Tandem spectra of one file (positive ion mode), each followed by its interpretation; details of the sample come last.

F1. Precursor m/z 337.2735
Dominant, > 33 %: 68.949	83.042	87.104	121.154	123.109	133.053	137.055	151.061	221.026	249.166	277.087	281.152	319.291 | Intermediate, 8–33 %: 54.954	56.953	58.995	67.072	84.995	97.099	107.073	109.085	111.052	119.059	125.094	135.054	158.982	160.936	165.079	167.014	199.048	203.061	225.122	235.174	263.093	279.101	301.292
Tentative composition C21H37O3+. Eluted at 840 s.

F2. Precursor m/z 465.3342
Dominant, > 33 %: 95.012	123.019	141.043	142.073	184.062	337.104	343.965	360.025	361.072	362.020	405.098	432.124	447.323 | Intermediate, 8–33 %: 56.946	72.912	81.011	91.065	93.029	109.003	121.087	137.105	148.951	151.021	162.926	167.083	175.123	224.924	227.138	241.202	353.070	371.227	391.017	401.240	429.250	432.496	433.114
Mass differences fit H2O to 447.323. Formula: undetermined. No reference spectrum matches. Eluted at 840 s.

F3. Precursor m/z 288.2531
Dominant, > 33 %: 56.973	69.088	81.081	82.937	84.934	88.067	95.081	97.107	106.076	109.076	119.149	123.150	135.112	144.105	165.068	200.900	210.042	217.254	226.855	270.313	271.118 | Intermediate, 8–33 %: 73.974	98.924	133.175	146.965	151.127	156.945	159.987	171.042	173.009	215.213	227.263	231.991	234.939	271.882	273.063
Tentative composition C16H34NO3+. Much of the strong signal is not assigned to this ion. Eluted at 841 s.

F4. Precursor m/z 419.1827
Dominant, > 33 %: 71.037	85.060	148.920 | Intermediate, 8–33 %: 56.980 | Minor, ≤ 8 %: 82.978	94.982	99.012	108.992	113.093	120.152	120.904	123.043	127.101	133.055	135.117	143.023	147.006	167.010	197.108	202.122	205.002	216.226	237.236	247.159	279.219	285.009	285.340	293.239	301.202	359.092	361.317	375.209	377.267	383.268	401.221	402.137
Tentative composition C24H28NaO5+. This ion alone may not settle the call. Much of the strong signal is not assigned to this ion. Eluted at 842 s.

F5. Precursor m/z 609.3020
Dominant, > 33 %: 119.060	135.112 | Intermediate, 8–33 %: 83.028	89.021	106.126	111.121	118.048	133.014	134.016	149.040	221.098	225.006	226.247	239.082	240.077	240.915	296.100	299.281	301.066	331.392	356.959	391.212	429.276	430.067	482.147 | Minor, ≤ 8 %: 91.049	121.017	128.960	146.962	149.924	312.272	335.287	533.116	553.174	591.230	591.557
Formula: undetermined. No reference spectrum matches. Eluted at 842 s.

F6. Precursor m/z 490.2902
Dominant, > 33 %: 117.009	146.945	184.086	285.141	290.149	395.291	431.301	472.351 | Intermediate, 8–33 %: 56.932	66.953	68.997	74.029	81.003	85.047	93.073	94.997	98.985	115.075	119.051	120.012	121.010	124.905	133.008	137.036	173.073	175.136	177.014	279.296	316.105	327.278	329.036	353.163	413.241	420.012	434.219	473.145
Tentative composition C22H46NNaO7P+. This ion alone may not settle the call. Eluted at 843 s.

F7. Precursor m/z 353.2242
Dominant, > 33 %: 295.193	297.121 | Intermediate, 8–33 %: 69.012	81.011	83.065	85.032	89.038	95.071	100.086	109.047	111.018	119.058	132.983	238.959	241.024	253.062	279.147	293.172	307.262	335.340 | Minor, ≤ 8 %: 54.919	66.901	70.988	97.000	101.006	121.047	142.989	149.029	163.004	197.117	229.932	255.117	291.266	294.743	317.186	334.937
Formula: undetermined. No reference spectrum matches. Eluted at 843 s.

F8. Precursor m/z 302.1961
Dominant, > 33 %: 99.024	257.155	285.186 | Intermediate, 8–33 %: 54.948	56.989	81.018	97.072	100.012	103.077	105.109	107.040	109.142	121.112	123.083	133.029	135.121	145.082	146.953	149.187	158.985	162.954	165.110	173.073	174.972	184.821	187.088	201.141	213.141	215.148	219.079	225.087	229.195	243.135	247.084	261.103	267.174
Tentative composition C15H28NO5+. Much of the strong signal is not assigned to this ion. Eluted at 845 s.

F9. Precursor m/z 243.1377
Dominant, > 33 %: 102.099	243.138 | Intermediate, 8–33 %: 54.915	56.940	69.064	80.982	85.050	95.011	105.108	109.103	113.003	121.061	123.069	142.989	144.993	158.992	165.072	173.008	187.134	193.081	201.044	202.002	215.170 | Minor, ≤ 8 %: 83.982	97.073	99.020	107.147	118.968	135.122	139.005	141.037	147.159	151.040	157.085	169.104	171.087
Formula: undetermined. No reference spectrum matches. Eluted at 846 s.

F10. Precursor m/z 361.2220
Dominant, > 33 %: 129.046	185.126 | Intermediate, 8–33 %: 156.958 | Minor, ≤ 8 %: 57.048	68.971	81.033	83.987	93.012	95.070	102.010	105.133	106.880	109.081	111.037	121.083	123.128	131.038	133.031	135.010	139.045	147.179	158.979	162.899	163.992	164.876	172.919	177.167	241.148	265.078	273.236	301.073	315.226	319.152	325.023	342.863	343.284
Ion formula C18H33O7+; adduct and structure open. A better scan would help confirm this. Much of the strong signal is not assigned to this ion. Eluted at 847 s.

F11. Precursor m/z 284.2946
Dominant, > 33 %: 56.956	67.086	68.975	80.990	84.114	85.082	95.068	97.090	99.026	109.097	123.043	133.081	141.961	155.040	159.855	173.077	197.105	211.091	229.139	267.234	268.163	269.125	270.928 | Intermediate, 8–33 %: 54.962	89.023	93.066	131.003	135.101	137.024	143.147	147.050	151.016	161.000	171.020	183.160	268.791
Tentative composition C18H38NO+. Much of the strong signal is not assigned to this ion. Eluted at 849 s.

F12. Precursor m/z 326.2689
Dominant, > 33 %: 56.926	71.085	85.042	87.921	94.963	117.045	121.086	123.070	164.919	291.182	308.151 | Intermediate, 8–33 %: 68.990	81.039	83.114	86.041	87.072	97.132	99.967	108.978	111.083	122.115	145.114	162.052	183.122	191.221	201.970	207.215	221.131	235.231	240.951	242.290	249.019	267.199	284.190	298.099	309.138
Tentative composition C19H36NO3+. Eluted at 850 s.

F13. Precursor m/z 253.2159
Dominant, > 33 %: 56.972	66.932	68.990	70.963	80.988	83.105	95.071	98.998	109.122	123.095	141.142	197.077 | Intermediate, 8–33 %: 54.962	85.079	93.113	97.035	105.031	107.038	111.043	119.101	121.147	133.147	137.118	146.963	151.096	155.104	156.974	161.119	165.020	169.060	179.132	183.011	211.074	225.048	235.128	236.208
Formula: undetermined. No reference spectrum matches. Eluted at 850 s.

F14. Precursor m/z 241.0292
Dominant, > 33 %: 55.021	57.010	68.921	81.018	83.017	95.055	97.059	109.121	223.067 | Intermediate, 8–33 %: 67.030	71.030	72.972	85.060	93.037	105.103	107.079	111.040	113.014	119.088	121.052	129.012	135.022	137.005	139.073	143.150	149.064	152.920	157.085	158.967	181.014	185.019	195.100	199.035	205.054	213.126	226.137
Formula: undetermined. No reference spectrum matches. Eluted at 850 s.

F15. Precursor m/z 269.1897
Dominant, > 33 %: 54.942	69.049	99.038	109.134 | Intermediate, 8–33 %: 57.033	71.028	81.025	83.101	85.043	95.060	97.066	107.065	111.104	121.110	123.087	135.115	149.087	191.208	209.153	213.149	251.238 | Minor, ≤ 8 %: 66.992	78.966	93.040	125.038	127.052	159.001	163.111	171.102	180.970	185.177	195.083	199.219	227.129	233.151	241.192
Formula: undetermined. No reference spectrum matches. Eluted at 851 s.

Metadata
Source: Homo sapiens
Mass spectrometer: Orbitrap Eclipse
Study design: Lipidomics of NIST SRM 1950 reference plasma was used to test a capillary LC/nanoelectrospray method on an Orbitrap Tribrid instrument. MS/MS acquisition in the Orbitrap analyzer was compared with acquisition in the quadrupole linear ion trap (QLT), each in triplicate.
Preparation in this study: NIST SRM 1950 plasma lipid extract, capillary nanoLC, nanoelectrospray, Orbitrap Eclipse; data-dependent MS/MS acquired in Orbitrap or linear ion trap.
Method: MS/MS in quadrupole linear ion trap
Material: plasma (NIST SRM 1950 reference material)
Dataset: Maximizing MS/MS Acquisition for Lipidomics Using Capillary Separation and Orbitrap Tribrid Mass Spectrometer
